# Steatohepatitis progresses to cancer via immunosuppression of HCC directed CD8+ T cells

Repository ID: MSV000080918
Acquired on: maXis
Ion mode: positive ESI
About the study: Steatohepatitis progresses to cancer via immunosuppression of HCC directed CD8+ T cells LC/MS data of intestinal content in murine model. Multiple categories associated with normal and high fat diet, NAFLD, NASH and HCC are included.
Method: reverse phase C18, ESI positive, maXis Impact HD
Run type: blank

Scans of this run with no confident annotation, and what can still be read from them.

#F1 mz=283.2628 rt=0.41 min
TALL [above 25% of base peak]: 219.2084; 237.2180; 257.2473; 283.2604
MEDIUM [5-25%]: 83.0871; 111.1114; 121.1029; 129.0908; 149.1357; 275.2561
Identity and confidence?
Best ion formula, uncertain: C18H35O2+.

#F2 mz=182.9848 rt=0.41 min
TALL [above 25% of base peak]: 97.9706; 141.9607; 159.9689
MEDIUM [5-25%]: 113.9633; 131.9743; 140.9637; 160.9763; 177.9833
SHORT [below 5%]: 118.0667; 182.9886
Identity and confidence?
Reads as inorganic or metal-containing ion. Estimated probability 0.80.

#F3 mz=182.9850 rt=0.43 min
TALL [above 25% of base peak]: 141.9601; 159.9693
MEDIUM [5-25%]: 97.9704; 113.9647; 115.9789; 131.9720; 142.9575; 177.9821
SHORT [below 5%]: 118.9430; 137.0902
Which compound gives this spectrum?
Reads as inorganic or metal-containing ion. Estimated probability 0.80.

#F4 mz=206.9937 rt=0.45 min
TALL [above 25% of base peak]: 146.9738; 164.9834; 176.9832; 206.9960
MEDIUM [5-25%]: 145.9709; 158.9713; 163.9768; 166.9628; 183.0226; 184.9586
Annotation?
Mass differences fit CH2O to 176.9832, C2H2O to 164.9834, C2H4O2 to 146.9738.

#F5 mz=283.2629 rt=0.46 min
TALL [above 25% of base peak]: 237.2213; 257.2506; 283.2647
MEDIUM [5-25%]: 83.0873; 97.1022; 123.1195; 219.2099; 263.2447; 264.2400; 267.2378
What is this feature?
Best ion formula, uncertain: C18H35O2+. Much of the strong signal is not assigned to this ion.

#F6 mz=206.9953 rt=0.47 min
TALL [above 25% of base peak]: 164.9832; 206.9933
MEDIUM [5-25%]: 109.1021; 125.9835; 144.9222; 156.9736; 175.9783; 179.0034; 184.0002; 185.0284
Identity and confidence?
Mass differences fit C2H2O to 164.9832.

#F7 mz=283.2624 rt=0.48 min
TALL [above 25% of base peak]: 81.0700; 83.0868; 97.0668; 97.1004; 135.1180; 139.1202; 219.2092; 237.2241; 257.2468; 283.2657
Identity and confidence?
Best ion formula, uncertain: C18H35O2+. Much of the strong signal is not assigned to this ion.

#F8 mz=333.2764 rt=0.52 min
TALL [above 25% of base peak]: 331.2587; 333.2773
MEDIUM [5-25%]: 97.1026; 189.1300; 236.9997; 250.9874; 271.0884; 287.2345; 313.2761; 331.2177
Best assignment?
Best ion formula, uncertain: C20H38NaO2+. This ion alone may not settle the call.

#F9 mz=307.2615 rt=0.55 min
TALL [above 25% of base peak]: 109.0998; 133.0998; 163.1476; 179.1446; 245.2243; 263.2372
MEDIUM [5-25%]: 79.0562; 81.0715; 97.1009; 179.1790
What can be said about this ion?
Best ion formula, uncertain: C20H35O2+. Estimated probability 0.84.
Peaks: 81.0715 C6H9+ | 97.1009 C7H13+ | 109.0998 C8H13+ loss of C12H22O2 | 133.0998 C10H13+ loss of C10H22O2 | 163.1476 C12H19+ loss of C8H16O2 | 179.1446 C12H19O+ loss of C8H16O | 179.1790 C13H23+ loss of C7H12O2 | 245.2243 C18H29+ loss of C2H6O2 | 263.2372 C18H31O+ loss of C2H4O

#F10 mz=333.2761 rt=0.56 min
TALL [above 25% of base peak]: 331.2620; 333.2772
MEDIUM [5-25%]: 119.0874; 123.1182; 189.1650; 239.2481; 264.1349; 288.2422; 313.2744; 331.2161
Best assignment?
Best ion formula, uncertain: C20H38NaO2+. This ion alone may not settle the call.

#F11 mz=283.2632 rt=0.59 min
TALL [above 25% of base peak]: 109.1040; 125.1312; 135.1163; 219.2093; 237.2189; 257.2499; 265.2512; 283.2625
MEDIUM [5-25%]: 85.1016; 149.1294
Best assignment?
Likely the lipid FA 16:1 ethyl ester (C18H34O2, [M+H]+). Estimated probability 0.74.
Peaks: 85.1016 C6H13+ loss of C12H22O2 | 125.1312 C9H17+ loss of C9H18O2 | 135.1163 C10H15+ loss of C8H20O2 | 219.2093 C16H27+ loss of C2H8O2 | 237.2189 C16H29O+ loss of C2H6O | 257.2499 C16H33O2+ loss of C2H2 | 265.2512 C18H33O+ loss of H2O | 283.2625 precursor

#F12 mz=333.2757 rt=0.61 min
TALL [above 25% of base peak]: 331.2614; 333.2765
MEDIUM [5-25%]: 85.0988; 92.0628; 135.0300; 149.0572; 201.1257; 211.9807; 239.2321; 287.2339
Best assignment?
Composition C20H38NaO2+; not identified further. This ion alone may not settle the call.

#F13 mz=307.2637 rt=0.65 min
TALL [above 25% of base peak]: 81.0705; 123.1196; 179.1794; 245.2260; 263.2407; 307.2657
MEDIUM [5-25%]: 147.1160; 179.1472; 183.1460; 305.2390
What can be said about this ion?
Composition C20H35O2+; not identified further. Much of the strong signal is not assigned to this ion.

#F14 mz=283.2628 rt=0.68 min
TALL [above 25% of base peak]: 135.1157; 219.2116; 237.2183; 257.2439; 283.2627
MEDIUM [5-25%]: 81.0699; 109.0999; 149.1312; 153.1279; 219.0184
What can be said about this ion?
Best ion formula, uncertain: C18H35O2+.

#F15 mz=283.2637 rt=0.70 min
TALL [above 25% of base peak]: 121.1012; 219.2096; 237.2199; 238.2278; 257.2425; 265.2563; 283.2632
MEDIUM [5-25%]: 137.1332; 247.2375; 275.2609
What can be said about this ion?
Composition C18H35O2+; not identified further.

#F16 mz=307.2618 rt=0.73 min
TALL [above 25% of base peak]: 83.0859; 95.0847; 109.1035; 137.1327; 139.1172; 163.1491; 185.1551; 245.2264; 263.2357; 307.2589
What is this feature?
Best ion formula, uncertain: C20H35O2+. Estimated probability 0.81.
Peaks: 83.0859 C6H11+ | 95.0847 C7H11+ | 137.1327 C10H17+ loss of C10H18O2 | 163.1491 C12H19+ loss of C8H16O2 | 185.1551 C11H21O2+ loss of C9H14 | 245.2264 C18H29+ loss of C2H6O2 | 263.2357 C18H31O+ loss of C2H4O

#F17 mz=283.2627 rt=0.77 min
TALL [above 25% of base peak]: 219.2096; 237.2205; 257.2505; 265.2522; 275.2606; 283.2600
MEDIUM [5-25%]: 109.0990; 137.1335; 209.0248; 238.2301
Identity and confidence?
Best ion formula, uncertain: C18H35O2+.

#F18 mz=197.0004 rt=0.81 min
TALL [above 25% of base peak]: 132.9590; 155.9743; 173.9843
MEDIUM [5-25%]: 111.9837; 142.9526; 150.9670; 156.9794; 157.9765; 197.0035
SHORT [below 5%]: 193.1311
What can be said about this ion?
Reads as inorganic or metal-containing ion. Estimated probability 0.80.

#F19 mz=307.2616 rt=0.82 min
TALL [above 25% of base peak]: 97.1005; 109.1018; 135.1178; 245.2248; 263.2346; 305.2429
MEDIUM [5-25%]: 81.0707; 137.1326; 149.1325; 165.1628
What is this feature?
Best ion formula, uncertain: C20H35O2+. Estimated probability 0.83.
Peaks: 81.0707 C6H9+ | 97.1005 C7H13+ | 109.1018 C8H13+ loss of C12H22O2 | 135.1178 C10H15+ loss of C10H20O2 | 137.1326 C10H17+ loss of C10H18O2 | 149.1325 C11H17+ loss of C9H18O2 | 165.1628 C12H21+ loss of C8H14O2 | 245.2248 C18H29+ loss of C2H6O2 | 263.2346 C18H31O+ loss of C2H4O

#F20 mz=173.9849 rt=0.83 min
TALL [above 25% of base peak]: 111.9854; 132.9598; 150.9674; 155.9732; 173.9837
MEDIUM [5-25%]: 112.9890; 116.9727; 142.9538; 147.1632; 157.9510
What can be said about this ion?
Reads as inorganic or metal-containing ion. Estimated probability 0.80.

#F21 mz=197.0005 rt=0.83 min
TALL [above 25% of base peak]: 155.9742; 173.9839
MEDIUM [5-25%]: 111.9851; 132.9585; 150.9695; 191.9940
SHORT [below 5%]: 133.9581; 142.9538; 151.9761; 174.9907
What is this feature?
Reads as inorganic or metal-containing ion. Estimated probability 0.80.

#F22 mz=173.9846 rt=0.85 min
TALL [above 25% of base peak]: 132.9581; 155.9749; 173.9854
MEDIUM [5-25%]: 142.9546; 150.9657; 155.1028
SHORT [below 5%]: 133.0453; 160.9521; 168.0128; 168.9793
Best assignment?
Reads as inorganic or metal-containing ion. Estimated probability 0.80.

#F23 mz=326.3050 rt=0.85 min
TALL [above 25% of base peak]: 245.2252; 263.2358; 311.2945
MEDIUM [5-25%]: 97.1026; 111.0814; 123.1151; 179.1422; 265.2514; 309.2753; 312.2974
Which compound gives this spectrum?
Best ion formula, uncertain: C20H40NO2+. Estimated probability 0.86.
Peaks: 97.1026 C7H13+ | 111.0814 C7H11O+ | 123.1151 C9H15+ | 179.1422 C12H19O+ loss of C8H21NO | 245.2252 C18H29+ loss of C2H11NO2 | 263.2358 C18H31O+ loss of C2H9NO | 265.2514 C18H33O+ loss of C2H7NO | 309.2753 C20H37O2+ loss of NH3

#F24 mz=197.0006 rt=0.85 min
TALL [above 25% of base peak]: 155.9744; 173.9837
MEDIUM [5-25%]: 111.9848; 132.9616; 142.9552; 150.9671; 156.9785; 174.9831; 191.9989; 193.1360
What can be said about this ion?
Reads as inorganic or metal-containing ion. Estimated probability 0.80.

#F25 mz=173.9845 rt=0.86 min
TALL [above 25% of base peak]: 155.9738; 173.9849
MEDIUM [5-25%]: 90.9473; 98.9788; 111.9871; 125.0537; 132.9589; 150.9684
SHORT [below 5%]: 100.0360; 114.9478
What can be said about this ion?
Reads as inorganic or metal-containing ion. Estimated probability 0.80.

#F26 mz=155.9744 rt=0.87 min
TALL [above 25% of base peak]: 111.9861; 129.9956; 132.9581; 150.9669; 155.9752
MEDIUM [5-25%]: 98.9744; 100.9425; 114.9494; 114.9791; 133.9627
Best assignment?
Reads as inorganic or metal-containing ion. Estimated probability 0.80.

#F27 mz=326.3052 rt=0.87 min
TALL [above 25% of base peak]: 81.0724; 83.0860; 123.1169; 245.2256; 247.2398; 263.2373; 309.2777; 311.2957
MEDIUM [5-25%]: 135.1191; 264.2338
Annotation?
Composition C20H40NO2+; not identified further. Estimated probability 1.00.
Peaks: 83.0860 C6H11+ | 123.1169 C9H15+ | 245.2256 C18H29+ loss of C2H11NO2 | 247.2398 C18H31+ loss of C2H9NO2 | 263.2373 C18H31O+ loss of C2H9NO | 264.2338 C17H30NO+ loss of C3H10O | 309.2777 C20H37O2+ loss of NH3

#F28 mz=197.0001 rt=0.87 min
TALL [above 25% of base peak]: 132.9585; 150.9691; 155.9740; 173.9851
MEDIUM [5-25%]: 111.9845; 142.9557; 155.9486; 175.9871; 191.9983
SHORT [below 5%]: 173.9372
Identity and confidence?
Reads as inorganic or metal-containing ion. Estimated probability 0.80.

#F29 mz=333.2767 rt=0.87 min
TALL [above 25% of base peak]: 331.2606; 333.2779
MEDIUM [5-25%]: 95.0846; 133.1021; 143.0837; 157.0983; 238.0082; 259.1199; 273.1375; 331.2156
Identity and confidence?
Composition C20H38NaO2+; not identified further. This ion alone may not settle the call.

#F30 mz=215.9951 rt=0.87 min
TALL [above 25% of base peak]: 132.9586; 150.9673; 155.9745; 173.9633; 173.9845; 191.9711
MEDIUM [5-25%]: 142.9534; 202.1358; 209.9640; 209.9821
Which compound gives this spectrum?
Reads as inorganic or metal-containing ion. This scan alone may not settle the call. Estimated probability 0.78.
